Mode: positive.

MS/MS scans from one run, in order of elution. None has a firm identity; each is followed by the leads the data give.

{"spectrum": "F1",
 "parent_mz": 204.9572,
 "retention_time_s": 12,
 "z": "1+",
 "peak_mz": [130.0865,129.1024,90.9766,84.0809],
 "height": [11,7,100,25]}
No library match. No formula scored well.

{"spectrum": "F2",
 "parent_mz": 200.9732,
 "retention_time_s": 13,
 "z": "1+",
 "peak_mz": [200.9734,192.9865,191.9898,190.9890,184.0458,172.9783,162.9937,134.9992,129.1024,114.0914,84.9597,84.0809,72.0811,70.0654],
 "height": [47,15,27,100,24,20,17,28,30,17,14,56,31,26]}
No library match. No formula scored well. Losses from the precursor: CO to 172.9783.

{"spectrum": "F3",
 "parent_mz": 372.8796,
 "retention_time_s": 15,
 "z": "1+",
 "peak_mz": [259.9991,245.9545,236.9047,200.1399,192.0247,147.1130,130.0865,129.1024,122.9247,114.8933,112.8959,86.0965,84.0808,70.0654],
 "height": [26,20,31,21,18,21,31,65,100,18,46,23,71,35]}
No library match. No formula scored well. By mass alone: 147.1130 C6H15N2O2+, 130.0865 C6H12NO2+, 129.1024 C6H13N2O+, 86.0965 C5H12N+, 84.0808 C5H10N+, 70.0654 C4H8N+. Often a marker: 86.0965 (leucine or isoleucine immonium), 84.0808 (lysine or pipecolate immonium), 70.0654 (proline immonium); isomers are possible.
